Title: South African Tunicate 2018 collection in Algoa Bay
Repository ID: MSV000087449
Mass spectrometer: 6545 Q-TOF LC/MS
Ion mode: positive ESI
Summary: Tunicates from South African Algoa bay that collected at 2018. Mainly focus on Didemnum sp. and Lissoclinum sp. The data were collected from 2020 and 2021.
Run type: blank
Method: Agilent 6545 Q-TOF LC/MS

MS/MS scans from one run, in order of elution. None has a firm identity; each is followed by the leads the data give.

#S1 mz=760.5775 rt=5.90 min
89.059 100 C4H9O2+
133.087 35 C6H13O3+
85.101 33 C6H13+
57.070 22 C4H9+
71.085 20 C5H11+
184.072 14
87.044 10 C4H7O2+
73.065 10 C4H9O+
177.110 9
69.069 7 C5H9+
127.147 6
238.162 6
104.077 6
73.027 6 C3H5O2+
134.087 6
111.115 5
90.062 5
91.074 5
80.055 5
81.071 5
117.089 4
72.086 4
341.169 4
-> Tentatively CCCCCCCCCCCCCCOCCOCCOCCOCCOCCOCCOCCOCCOCCOCCOCCOCCO or a related isomer (C38H78O13, [M+NH4]+). Likely class: Organooxygen compounds. (p = 0.52).
Structure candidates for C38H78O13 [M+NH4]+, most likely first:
  CCCCCCCCCCCCCCOCCOCCOCCOCCOCCOCCOCCOCCOCCOCCOCCOCCO 0.37
  something else 0.63

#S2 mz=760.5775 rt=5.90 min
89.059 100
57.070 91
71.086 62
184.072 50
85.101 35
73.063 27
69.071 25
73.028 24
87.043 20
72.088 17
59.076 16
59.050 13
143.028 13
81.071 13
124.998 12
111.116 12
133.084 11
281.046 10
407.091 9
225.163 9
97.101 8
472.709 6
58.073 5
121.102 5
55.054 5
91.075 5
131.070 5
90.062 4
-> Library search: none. No confident formula. By mass alone: 121.102 C9H13+, 97.101 C7H13+, 89.059 C4H9O2+, 87.043 C4H7O2+, 85.101 C6H13+, 73.028 C3H5O2+, 71.086 C5H11+, 59.050 C3H7O+, 57.070 C4H9+.

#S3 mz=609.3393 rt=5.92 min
89.059 100
80.052 60
73.046 60
97.101 58 C7H13+
57.070 58 C4H9+
64.007 57
59.047 50
236.023 39
143.086 38 C11H11+
71.085 35 C5H11+
302.079 34 C16H14O6+•
87.044 30 C4H7O2+
133.083 28
609.337 15 C34H50NaO8+ precursor
220.102 13
73.063 13
363.149 12
149.070 9
528.940 7
-> Best ion formula, uncertain: C34H50NaO8+. A better scan would help confirm this. (p = 0.76)

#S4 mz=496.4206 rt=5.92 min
89.060 100
133.086 77
57.070 34 C4H9+
177.113 22
71.085 21 C5H11+
479.389 18
97.100 17 C7H13+
73.065 12 C4H9O+
141.163 12 C10H21+
83.061 12
283.174 11 C12H27O7+
285.277 10
199.125 10
85.101 10 C6H13+
454.113 10
480.399 10
330.304 9
125.136 7
57.034 7 C3H5O+
155.100 6
142.086 6
90.062 6
365.210 6
69.070 5 C5H9+
152.150 5
331.308 5
479.243 5
450.770 5
-> Tentatively 3,6,9,12,15,18-Hexaoxadotriacontan-1-ol, CCCCCCCCCCCCCCOCCOCCOCCOCCOCCOCCO or a related isomer (C26H54O7, [M+NH4]+). Likely class: Organooxygen compounds. (p = 0.55).
Structure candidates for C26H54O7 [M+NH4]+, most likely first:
  3,6,9,12,15,18-Hexaoxadotriacontan-1-ol, CCCCCCCCCCCCCCOCCOCCOCCOCCOCCOCCO 0.55
  something else 0.45

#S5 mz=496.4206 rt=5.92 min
89.059 100
57.071 71 C4H9+
73.064 71 C4H9O+
85.101 53 C6H13+
69.068 49
71.085 41 C5H11+
73.027 26
97.100 26
95.085 25 C7H11+
70.072 24
251.164 16 C15H23O3+
135.055 15
58.073 13
109.101 12 C8H13+
53.039 10 C4H5+
133.083 10
255.854 10
240.101 10
293.175 9
345.099 9
59.049 8 C3H7O+
90.047 7
184.071 6
207.043 5
304.026 4
-> Likely formula C26H54O7 ([M+NH4]+, ion C26H58NO7+). Likely class: Organooxygen compounds. (p = 0.74).
Structure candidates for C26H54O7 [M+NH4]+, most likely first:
  3,6,9,12,15,18-Hexaoxadotriacontan-1-ol, CCCCCCCCCCCCCCOCCOCCOCCOCCOCCOCCO 0.38
  something else 0.62

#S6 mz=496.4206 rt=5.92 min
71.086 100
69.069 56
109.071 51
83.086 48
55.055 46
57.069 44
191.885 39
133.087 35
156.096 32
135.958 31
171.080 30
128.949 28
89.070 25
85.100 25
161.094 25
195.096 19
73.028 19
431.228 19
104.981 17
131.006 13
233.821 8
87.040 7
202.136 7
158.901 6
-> Best ion formula, uncertain: C26H58NO7+. A better scan would help confirm this.

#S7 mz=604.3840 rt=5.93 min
263.164 100 C16H23O3+ (piece *CCOC(=O)CCc1cc(C)c(O)c(C(C)(C)C)c1)
207.101 75 C12H15O3+
177.127 24 C12H17O+ (piece *Cc1cc(C)c(O)c(C(C)(C)C)c1)
264.167 21
87.044 13 C4H7O2+
208.104 11
475.232 6 C26H35O8+
604.380 6 C34H54NO8+ precursor
-> Likely Cc1cc(CCC(=O)OCCOCCOCCOC(=O)CCc2cc(C)c(O)c(C(C)(C)C)c2)cc(C(C)(C)C)c1O (C34H50O8, [M+NH4]+). Likely class: Benzene and substituted derivatives. (p = 0.74).
Structure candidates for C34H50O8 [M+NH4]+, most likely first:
  Cc1cc(CCC(=O)OCCOCCOCCOC(=O)CCc2cc(C)c(O)c(C(C)(C)C)c2)cc(C(C)(C)C)c1O 0.74
  Cc1cc(O)c(C(C)(C)C)cc1CCC(=O)OCCOCCOCCOC(=O)CCc1cc(C(C)(C)C)c(O)cc1C 0.05
  something else 0.21

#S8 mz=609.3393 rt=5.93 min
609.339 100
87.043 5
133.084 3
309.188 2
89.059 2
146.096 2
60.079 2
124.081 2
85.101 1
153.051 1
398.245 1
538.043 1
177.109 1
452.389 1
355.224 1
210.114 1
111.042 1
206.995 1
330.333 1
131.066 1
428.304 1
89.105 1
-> Best ion formula, uncertain: C34H50NaO8+. A better scan would help confirm this.

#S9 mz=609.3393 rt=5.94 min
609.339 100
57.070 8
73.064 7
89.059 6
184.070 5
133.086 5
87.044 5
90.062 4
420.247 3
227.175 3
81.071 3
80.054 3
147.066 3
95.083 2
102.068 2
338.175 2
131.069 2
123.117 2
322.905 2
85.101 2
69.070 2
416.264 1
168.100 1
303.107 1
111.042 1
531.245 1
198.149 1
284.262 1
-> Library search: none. No confident formula. By mass alone: 133.086 C6H13O3+, 123.117 C9H15+, 89.059 C4H9O2+, 87.044 C4H7O2+, 85.101 C6H13+, 69.070 C5H9+, 57.070 C4H9+.

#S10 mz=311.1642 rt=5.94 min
161.095 100 C11H13O+
135.044 57 C8H7O2+
57.070 51 C4H9+
60.045 22
73.028 19 C3H5O2+
169.100 17 C13H13+
121.064 12
57.033 11 C3H5O+
107.047 10
146.074 10
134.104 9
149.078 9
105.069 9 C8H9+
197.133 8 C15H17+
61.047 7
147.077 7
133.101 7 C10H13+
60.081 7
117.057 6
160.074 6
147.117 6 C11H15+
147.041 6
154.074 5
91.053 5
109.069 5
108.081 5
157.065 5 C11H9O+
110.078 5
-> Tentatively Avobenzone, COc1ccc(C(=O)CC(=O)c2ccc(C(C)(C)C)cc2)cc1 (C20H22O3, [M+H]+). Likely class: Linear 1,3-diarylpropanoids. (p = 0.62).
Structure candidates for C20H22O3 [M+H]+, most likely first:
  Avobenzone, COc1ccc(C(=O)CC(=O)c2ccc(C(C)(C)C)cc2)cc1 0.62
  something else 0.38

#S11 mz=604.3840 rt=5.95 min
263.164 100 C16H23O3+ (piece *CCOC(=O)CCc1cc(C)c(O)c(C(C)(C)C)c1)
207.102 78 C12H15O3+
264.167 21
177.127 21 C12H17O+ (piece *Cc1cc(C)c(O)c(C(C)(C)C)c1)
208.104 17
87.044 15 C4H7O2+
475.232 11 C26H35O8+
604.380 7 C34H54NO8+ precursor
476.236 4
133.085 4
-> Likely Cc1cc(CCC(=O)OCCOCCOCCOC(=O)CCc2cc(C)c(O)c(C(C)(C)C)c2)cc(C(C)(C)C)c1O (C34H50O8, [M+NH4]+). (p = 0.74).
Structure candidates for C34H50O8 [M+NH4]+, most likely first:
  Cc1cc(CCC(=O)OCCOCCOCCOC(=O)CCc2cc(C)c(O)c(C(C)(C)C)c2)cc(C(C)(C)C)c1O 0.74
  Cc1cc(O)c(C(C)(C)C)cc1CCC(=O)OCCOCCOCCOC(=O)CCc1cc(C(C)(C)C)c(O)cc1C 0.05
  something else 0.21

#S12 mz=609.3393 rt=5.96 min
57.069 100 C4H9+
73.028 96 C3H5O2+
109.101 81 C8H13+
99.045 54 C5H7O2+
325.233 54 C17H34NaO4+
71.086 52 C5H11+
89.059 43
98.095 41
424.458 35
472.338 34
85.100 30 C6H13+
153.051 30 C6H10NaO3+
138.056 24
277.104 18 C13H18NaO5+
244.126 16
527.175 14
171.030 11 C7H7O5+
191.928 8
468.184 8
576.487 7
609.346 6 C34H50NaO8+ precursor
-> Best ion formula, uncertain: C34H50NaO8+. A better scan would help confirm this. (p = 0.79)

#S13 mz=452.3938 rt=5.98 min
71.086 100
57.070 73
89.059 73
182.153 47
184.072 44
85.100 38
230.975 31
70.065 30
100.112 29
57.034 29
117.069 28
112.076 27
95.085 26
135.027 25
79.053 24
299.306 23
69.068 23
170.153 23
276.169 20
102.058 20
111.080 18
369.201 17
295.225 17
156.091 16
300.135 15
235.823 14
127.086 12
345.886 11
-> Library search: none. No confident formula. By mass alone: 112.076 C6H10NO+, 100.112 C6H14N+, 95.085 C7H11+, 89.059 C4H9O2+, 79.053 C6H7+, 71.086 C5H11+, 70.065 C4H8N+, 57.070 C4H9+.

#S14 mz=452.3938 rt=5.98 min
57.071 100 C4H9+
95.085 58 C7H11+
89.060 43
170.152 32
133.100 30
98.061 30
71.085 28 C5H11+
67.053 28
188.139 21
104.048 18
86.060 18
59.049 13 C3H7O+
177.938 13
173.068 12
447.921 10
185.096 9
211.042 8
208.110 8
110.975 8
285.110 7
164.874 6
412.148 5
69.070 5 C5H9+
282.276 5
89.082 4
-> Best ion formula, uncertain: C24H54NO6+. A better scan would help confirm this. (p = 0.72).
Structure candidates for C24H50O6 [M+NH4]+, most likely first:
  CCCCCCCCCCCCCCOCCOCCOCCOCCOCCO 0.27
  CCCCCCCCCCOCCOCCOCCOCCOCCOCCCC 0.07
  something else 0.66

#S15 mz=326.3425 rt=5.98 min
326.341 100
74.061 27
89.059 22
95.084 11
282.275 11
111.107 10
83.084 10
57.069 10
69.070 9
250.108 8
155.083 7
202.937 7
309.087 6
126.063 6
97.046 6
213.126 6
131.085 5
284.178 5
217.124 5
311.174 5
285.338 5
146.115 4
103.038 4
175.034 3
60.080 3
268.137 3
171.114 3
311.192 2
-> The ion is C21H44NO+. A better scan would help confirm this.

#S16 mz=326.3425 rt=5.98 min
57.070 100 C4H9+
56.050 62 C3H6N+
74.059 38
254.167 24
173.104 23
85.100 22
74.097 20 C4H12N+
84.081 16 C5H10N+
235.146 14
140.916 13
213.126 11
235.006 11
136.074 10
119.084 9
226.133 8
186.099 5
-> The ion is C21H44NO+. A better scan would help confirm this. (p = 0.96)

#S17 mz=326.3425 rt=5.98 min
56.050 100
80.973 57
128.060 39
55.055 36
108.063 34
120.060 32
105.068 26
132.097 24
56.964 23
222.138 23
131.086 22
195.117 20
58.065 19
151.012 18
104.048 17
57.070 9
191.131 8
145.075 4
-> The ion is C21H44NO+. A better scan would help confirm this. Some main peaks are unassigned, so the spectrum may be mixed.

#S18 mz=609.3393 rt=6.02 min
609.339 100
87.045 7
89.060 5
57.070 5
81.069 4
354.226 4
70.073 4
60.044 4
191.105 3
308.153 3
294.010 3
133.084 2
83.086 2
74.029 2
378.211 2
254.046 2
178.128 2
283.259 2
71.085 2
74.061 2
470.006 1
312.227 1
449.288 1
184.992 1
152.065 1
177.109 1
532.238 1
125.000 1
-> Best ion formula, uncertain: C34H50NaO8+.

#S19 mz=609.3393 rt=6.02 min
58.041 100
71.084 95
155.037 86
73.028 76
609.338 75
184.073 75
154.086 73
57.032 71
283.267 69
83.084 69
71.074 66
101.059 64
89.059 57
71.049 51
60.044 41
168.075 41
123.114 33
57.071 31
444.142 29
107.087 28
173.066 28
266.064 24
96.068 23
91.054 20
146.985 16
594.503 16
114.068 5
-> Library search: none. No confident formula. By mass alone: 91.054 C7H7+, 89.059 C4H9O2+, 73.028 C3H5O2+, 60.044 C2H6NO+.
